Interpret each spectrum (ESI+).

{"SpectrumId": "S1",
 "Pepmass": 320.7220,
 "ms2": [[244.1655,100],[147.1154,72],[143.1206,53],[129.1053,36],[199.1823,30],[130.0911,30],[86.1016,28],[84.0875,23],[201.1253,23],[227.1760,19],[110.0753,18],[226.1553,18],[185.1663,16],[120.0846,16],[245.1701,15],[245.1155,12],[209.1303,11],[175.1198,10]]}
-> No confident formula. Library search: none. Observed at 3.2 min.

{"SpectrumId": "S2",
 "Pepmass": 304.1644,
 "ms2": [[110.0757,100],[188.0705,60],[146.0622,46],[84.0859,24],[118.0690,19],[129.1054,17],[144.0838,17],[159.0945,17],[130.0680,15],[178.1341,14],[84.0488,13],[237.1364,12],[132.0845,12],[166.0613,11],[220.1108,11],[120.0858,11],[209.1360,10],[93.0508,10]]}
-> Tentative composition C16H22N3O3+. Some main peaks are unassigned, so the spectrum may be mixed. Observed at 3.1 min.

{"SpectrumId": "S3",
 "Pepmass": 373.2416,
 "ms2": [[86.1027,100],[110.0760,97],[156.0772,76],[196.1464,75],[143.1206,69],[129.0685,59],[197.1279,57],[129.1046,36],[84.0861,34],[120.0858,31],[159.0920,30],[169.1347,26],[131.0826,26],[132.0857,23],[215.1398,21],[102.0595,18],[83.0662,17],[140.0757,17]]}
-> Composition C17H33N4O5+; not identified further. This scan alone may not settle the call. Observed at 3.2 min.

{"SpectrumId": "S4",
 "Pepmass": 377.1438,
 "ms2": [[243.0881,100],[172.0881,28,"C10H10N3+"],[216.0774,18,"C11H10N3O2+"],[244.0907,15],[377.1444,10,"C17H21N4O6+ (precursor)"],[200.0839,10,"C13H12O2+•"],[156.0799,10],[110.0760,10],[171.0768,8,"C7H11N2O3+"],[198.0677,7,"C11H8N3O+"],[217.0822,7],[129.1060,7],[84.0848,5],[136.0776,5],[120.0841,4],[173.1270,4],[199.1059,3],[185.0961,3]]}
-> [M+H]+ of C17H20N4O6, probably Riboflavin, Cc1cc2nc3c(=O)[nH]c(=O)nc-3n(CC(O)C(O)C(O)CO)c2cc1C. Estimated probability 0.89. Observed at 3.2 min.
Structure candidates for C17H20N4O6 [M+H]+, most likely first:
- Riboflavin, Cc1cc2nc3c(=O)[nH]c(=O)nc-3n(CC(O)C(O)C(O)CO)c2cc1C: 89%
- none of these: 11%

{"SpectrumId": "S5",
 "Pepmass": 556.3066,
 "ms2": [[230.1133,100,"C9H16N3O4+"],[214.1192,57,"C9H16N3O3+"],[215.1382,24],[213.0864,22],[197.1303,21],[270.1432,18],[186.1252,18,"C8H16N3O2+"],[231.1150,14],[227.1013,14],[183.1516,13],[169.1348,13,"C9H17N2O+"],[173.0948,12,"C10H11N3+•"],[110.0744,12],[229.1186,12,"C10H17N2O4+"],[133.0614,11,"C4H9N2O3+"],[169.0984,10,"C8H13N2O2+"],[136.0780,10],[213.1229,10,"C10H17N2O3+"]]}
-> Ion C24H42N7O8+, likely [M+H]+ of C24H41N7O8; structure open. Estimated probability 0.81. Observed at 3.1 min.

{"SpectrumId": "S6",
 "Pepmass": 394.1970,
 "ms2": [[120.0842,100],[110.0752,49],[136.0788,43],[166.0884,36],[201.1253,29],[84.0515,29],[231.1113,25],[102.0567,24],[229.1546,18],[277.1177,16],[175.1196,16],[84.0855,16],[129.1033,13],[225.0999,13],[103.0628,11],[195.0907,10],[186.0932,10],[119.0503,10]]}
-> Tentative composition C19H28N3O6+. Some main peaks are unassigned, so the spectrum may be mixed. Observed at 3.3 min.

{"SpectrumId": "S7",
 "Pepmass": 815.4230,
 "ms2": [[815.4249,100,"C34H59N10O13+ (precursor)"],[357.1751,78],[470.2599,64],[541.2962,57],[726.3773,53,"C31H52N9O11+"],[442.2320,45],[371.1908,43],[442.2591,35],[655.3411,28],[286.1393,27],[709.3488,23,"C26H49N10O13+"],[638.3131,23],[471.2610,20],[798.3995,19,"C34H56N9O13+"],[610.3154,18],[258.1086,18,"C10H16N3O5+"],[513.2974,18],[542.3049,18]]}
-> Tentative composition C34H59N10O13+. Estimated probability 0.69. Observed at 3.1 min.

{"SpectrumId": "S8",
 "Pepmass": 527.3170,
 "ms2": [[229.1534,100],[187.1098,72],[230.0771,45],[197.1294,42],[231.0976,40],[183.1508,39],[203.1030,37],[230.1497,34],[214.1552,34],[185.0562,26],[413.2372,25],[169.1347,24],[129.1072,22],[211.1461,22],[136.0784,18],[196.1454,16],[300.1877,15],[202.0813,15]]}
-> By mass alone: 169.1347 C9H17N2O+. No confident formula. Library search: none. Observed at 3.0 min.

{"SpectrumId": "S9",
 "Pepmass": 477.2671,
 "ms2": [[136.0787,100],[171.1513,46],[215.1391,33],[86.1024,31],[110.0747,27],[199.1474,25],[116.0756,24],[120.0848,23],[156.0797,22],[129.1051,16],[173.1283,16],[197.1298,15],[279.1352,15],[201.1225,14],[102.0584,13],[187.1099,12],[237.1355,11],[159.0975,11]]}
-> Tentative composition C24H37N4O6+. This scan alone may not settle the call. Some main peaks are unassigned, so the spectrum may be mixed. Observed at 3.2 min.

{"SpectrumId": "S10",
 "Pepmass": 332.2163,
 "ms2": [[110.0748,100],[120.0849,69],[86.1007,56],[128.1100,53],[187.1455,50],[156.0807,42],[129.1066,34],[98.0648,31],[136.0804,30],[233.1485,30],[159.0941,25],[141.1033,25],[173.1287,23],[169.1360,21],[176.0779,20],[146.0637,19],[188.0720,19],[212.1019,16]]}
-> Tentative composition C15H30N3O5+. This scan alone may not settle the call. Some main peaks are unassigned, so the spectrum may be mixed. Observed at 3.0 min.

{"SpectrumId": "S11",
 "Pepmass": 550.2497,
 "ms2": [[187.1089,100,"C8H15N2O3+"],[318.1670,67,"C13H24N3O6+"],[235.1092,62,"C12H15N2O3+"],[199.1098,55,"C12H13N3+•"],[136.0803,33],[274.1376,28,"C6H20N5O7+"],[256.1295,28,"C11H18N3O4+"],[207.1116,27],[201.1240,26,"C9H17N2O3+"],[110.0738,25],[171.1149,25],[217.0831,25,"C8H13N2O5+"],[155.0821,24,"C7H11N2O2+"],[215.1386,21,"C10H19N2O3+"],[120.0841,21],[159.0789,19,"C9H9N3+•"],[177.1010,18],[217.1162,17]]}
-> Ion C25H36N5O9+, likely [M+H]+ of C25H35N5O9; structure open. This scan alone may not settle the call. Estimated probability 0.91. Observed at 3.0 min.
Structure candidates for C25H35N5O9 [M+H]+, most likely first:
- CC(NC(=O)C1CCCN1C(=O)C(NC(=O)C(Cc1ccccc1)NC(=O)C(N)CC(=O)O)C(C)O)C(=O)O (in silico): 19%
- none of these: 81%

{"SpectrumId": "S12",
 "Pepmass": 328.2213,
 "ms2": [[229.1551,100,"C11H21N2O3+"],[215.1395,96,"C10H19N2O3+"],[110.0757,53],[156.0799,32],[120.0865,29],[116.0746,16],[129.1031,15,"C6H13N2O+"],[84.0857,13],[98.0658,12],[183.1502,12,"C10H19N2O+"],[216.1437,11],[169.1379,10],[86.1016,10],[159.0932,10],[230.1555,7],[130.0882,6],[155.0815,6,"C7H11N2O2+"],[194.1216,6]]}
-> Ion C16H30N3O4+, likely [M+H]+ of C16H29N3O4; structure open. Estimated probability 0.81. Observed at 2.9 min.

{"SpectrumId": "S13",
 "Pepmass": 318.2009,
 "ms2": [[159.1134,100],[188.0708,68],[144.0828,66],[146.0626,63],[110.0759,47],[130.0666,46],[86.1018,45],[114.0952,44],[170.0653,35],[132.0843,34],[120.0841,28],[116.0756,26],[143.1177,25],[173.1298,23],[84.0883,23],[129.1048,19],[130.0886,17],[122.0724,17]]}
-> No confident formula. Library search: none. Observed at 2.9 min.

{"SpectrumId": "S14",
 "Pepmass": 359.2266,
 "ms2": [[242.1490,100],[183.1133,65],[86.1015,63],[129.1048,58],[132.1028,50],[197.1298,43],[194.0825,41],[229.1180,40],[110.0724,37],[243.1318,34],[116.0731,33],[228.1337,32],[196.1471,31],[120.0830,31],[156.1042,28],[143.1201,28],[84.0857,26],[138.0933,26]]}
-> Tentative composition C16H31N4O5+. This scan alone may not settle the call. Observed at 3.0 min.

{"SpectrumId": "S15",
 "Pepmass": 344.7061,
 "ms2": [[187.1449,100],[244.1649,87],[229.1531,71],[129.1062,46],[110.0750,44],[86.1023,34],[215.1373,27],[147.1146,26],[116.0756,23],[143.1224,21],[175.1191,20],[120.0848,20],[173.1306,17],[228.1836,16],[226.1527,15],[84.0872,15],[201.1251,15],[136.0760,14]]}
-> No confident formula. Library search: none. Observed at 3.3 min.

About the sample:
Species: Mus musculus
MS platform: maXis 4G
Sample metadata: material: jejunum; treatment: glycocholic acid gavage; extract: methanol-water (7:3)
Project: Bile acids gavage experiment
